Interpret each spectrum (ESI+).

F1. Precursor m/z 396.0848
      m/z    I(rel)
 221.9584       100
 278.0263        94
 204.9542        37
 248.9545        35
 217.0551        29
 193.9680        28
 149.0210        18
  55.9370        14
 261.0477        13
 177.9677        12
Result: Reads as inorganic or metal-containing ion. A better scan would help confirm this. Observed at 31.0 min.

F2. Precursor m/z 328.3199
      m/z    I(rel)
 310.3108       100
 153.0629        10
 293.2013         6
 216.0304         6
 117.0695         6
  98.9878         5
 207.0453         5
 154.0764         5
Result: Mass differences fit H2O to 310.3108. Low-mass fragments fit 117.0695 C9H9+. Tentative formulas, best first: C20H42NO2+ 0.91. If right, neutral C20H41NO2, [M+H]+. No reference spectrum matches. Observed at 30.7 min.

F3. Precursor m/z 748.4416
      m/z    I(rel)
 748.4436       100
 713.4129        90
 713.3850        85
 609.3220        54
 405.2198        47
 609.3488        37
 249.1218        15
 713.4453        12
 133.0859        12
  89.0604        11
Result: Low-mass fragments fit 89.0604 C4H9O2+. No confident formula. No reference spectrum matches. Observed at 30.1 min.

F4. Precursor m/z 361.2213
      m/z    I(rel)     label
 129.0189       100 C5H5O4+
 111.0081        53 C5H3O3+
 185.0851        53
  68.9995        20
 139.0013        18
 178.9568        12
 206.9733         9
 185.0754         9
 157.0082         5
Result: Tentatively Tributyl citrate, CCCCOC(=O)CC(O)(CC(=O)OCCCC)C(=O)OCCCC or a related isomer (C18H32O7, [M+H]+). This ion alone may not settle the call. Observed at 31.1 min.

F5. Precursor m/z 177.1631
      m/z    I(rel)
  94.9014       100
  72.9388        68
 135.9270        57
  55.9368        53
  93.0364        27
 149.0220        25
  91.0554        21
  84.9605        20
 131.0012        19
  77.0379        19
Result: Composition C13H21+; not identified further. This ion alone may not settle the call. Much of the strong signal is not assigned to this ion. Observed at 30.6 min.

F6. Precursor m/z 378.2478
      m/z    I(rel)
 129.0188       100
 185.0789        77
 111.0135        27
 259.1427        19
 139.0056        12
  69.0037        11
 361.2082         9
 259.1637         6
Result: Composition C18H36NO7+; not identified further. A better scan would help confirm this. Much of the strong signal is not assigned to this ion. Observed at 31.1 min.

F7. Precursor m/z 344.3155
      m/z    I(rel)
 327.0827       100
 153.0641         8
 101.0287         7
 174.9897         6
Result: Ion formula probably C20H42NO3+. Much of the strong signal is not assigned to this ion. Observed at 30.2 min.

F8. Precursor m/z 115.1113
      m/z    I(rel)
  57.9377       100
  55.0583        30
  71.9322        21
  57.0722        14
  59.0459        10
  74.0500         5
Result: C7H15O+; most likely C7H14O as [M+H]+. No structure assigned. Much of the strong signal is not assigned to this ion. Observed at 29.9 min.

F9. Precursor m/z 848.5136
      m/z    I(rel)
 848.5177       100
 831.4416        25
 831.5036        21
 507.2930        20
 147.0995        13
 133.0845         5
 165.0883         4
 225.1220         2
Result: Ion formula probably C41H79KNO14+. This ion alone may not settle the call. Observed at 30.2 min.

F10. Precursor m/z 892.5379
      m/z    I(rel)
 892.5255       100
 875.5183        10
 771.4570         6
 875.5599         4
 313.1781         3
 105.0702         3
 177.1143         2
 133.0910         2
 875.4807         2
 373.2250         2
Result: Mass differences fit NH3 to 875.5183. Low-mass fragments fit 105.0702 C8H9+. No confident formula. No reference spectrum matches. Observed at 30.9 min.

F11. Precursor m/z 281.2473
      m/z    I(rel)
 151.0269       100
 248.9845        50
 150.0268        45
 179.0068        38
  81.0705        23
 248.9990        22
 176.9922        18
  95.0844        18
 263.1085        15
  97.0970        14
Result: Ion formula probably C18H33O2+. Much of the strong signal is not assigned to this ion. Observed at 30.3 min.

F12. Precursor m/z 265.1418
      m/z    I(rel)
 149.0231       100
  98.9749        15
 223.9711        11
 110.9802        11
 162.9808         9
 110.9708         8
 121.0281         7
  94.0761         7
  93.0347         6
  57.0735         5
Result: Tentative formulas, best first: C15H21O4+ 0.13. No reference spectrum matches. Observed at 30.0 min.

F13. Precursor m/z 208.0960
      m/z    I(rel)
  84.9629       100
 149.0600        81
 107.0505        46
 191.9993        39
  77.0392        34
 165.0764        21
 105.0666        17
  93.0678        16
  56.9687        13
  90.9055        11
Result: Ion formula probably C11H14NO3+. Observed at 29.9 min.

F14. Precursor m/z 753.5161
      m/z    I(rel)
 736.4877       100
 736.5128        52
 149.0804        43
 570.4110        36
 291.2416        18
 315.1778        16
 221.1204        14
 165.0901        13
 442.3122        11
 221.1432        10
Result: Ion formula probably C38H74NO13+. The selected precursor is its M+1 isotope peak. Observed at 30.5 min.

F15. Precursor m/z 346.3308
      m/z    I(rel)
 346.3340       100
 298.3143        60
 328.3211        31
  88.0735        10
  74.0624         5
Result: Composition C20H44NO3+; not identified further. Observed at 30.5 min.

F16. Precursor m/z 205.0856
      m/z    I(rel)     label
 149.0233       100 C8H5O3+
 121.0293        21 C7H5O2+
  65.0410        19
  93.0351        14
  87.0473         4
Result: [M+H-H2O]+ of C12H14O4; best candidate, uncertain: Monobutyl phthalate, CCCCOC(=O)c1ccccc1C(=O)O. Likely class: Benzene and substituted derivatives. Observed at 31.1 min.
Candidates for C12H14O4 [M+H-H2O]+, with the chance of each: Monobutyl phthalate, CCCCOC(=O)c1ccccc1C(=O)O 69% | not listed 31%

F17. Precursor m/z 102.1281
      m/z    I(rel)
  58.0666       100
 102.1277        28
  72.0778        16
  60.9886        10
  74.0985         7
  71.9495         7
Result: Ion formula probably C6H16N+. A better scan would help confirm this. Much of the strong signal is not assigned to this ion. Observed at 29.8 min.

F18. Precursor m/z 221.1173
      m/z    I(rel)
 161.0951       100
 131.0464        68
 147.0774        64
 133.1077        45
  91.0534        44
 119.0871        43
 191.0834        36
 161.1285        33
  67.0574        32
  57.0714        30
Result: Ion formula probably C13H17O3+. Much of the strong signal is not assigned to this ion. Observed at 30.5 min.

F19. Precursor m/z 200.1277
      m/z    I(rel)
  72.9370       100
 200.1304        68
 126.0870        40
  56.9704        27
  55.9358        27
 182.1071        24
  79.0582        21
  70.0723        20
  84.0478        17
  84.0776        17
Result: No confident formula. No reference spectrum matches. Observed at 29.8 min.

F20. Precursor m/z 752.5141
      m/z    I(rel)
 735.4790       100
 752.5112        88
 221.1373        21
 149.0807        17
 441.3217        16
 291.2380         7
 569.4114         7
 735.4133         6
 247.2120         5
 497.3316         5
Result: C38H74NO13+; most likely C38H70O13 as [M+NH4]+. No structure assigned. Observed at 30.5 min.

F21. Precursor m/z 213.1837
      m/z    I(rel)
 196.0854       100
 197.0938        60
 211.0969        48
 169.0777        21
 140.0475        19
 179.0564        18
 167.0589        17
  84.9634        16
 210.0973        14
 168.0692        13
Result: Ion formula probably C13H25O2+. This ion alone may not settle the call. Much of the strong signal is not assigned to this ion. Observed at 30.5 min.

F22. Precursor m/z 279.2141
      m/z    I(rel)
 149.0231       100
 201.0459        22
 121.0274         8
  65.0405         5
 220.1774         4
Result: Ion formula probably C17H28NO2+. The selected precursor is its M+1 isotope peak. Observed at 30.4 min.

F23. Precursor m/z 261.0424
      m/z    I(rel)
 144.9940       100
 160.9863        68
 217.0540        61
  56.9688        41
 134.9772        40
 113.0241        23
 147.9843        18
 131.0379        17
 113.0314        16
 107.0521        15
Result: Reads as calcium adduct ion (CaC12H13O4+). Observed at 31.0 min.

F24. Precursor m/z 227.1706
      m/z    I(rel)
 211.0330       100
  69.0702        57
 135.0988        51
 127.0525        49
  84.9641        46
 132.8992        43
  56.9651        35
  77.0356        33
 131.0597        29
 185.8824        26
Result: No confident formula. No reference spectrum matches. Observed at 29.9 min.

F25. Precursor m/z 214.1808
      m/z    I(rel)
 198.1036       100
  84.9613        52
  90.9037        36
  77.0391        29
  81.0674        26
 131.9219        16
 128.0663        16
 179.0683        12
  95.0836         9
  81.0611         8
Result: No confident formula. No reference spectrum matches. Observed at 29.9 min.

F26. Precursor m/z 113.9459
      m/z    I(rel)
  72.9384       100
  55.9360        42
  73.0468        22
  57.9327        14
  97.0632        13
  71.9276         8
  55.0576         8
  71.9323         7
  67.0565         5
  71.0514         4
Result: Reads as inorganic or metal-containing ion. Observed at 29.9 min.

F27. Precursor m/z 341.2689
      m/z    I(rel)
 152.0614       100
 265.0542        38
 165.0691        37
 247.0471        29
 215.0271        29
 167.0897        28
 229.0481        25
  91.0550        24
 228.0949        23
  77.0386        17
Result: Low-mass fragments fit 91.0550 C7H7+, 77.0386 C6H5+. No confident formula. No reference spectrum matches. Observed at 30.4 min.

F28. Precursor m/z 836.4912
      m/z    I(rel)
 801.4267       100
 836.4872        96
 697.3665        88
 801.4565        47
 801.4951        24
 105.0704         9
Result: Mass differences fit H2O + NH3 to 801.4565. Low-mass fragments fit 105.0704 C8H9+. No confident formula. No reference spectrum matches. Observed at 30.0 min.

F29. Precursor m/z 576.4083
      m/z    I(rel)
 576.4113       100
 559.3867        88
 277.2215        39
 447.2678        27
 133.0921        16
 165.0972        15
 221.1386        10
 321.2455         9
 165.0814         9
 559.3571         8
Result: Composition C30H58NO9+; not identified further. A better scan would help confirm this. Observed at 30.7 min.

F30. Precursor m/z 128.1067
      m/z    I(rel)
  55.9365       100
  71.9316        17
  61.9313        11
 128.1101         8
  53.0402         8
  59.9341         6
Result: Composition C7H14NO+; not identified further. Much of the strong signal is not assigned to this ion. Observed at 29.9 min.

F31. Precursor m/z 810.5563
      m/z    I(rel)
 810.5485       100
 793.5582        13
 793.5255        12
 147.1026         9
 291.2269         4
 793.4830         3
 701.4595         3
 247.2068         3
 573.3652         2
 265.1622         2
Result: Low-mass fragments fit 147.1026 C7H15O3+. No confident formula. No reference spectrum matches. Observed at 31.0 min.

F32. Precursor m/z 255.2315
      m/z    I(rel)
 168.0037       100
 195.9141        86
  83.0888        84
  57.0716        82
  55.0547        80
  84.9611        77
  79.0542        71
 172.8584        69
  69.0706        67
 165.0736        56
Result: Composition C16H31O2+; not identified further. Much of the strong signal is not assigned to this ion. Observed at 30.5 min.

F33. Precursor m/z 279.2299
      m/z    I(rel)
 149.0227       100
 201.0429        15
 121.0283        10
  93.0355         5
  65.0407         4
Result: Ion formula probably C16H32NaO2+. This ion alone may not settle the call. Much of the strong signal is not assigned to this ion. Observed at 29.8 min.

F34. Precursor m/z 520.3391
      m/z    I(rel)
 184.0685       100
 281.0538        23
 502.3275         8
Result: Composition C26H51NO7P+; not identified further. Observed at 29.9 min.

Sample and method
Source given for the study: vinegar
Mass spectrometer: Agilent 5977B,  TripleTOF5600
Material: commercial vinegar
Data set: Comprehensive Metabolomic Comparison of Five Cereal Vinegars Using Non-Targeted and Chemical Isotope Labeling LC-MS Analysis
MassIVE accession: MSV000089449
